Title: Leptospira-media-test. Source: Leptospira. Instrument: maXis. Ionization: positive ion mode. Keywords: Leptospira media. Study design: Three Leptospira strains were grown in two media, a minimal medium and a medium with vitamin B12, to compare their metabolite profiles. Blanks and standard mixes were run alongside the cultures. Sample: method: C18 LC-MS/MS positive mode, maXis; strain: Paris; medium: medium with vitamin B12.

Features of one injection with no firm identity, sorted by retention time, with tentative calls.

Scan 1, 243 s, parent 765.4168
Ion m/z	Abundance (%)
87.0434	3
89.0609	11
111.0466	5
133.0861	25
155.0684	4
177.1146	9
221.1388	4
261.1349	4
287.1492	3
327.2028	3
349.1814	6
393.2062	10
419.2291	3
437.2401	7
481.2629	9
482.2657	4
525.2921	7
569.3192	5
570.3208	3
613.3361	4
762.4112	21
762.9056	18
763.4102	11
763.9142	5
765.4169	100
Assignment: Small ions: 87.0434 C4H7O2+.

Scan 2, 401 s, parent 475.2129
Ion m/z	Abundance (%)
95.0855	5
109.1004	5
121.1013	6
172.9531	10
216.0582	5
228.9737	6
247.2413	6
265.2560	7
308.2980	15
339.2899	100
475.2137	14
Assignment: Small ions: 121.1013 C9H13+, 95.0855 C7H11+.

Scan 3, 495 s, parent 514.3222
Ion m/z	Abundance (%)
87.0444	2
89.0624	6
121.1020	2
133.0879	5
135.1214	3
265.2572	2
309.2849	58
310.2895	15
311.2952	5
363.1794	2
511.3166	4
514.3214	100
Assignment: Tentative composition C23H48NO11+. The call may need more than this one scan.

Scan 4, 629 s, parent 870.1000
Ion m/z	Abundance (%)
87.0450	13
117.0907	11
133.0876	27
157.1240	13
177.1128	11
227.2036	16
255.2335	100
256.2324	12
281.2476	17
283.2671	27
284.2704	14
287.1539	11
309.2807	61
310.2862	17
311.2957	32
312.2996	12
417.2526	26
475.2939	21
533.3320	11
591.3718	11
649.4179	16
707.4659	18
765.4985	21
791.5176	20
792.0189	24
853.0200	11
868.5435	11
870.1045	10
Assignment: Small ions: 87.0450 C4H7O2+.

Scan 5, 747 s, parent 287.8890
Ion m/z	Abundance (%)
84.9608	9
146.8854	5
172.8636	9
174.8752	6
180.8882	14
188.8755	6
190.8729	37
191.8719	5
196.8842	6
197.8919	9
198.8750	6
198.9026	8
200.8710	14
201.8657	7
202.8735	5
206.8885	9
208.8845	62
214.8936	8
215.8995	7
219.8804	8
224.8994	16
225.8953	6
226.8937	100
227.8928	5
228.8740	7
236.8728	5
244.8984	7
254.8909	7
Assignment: Reads as inorganic or metal-containing ion. Estimated probability 0.80.
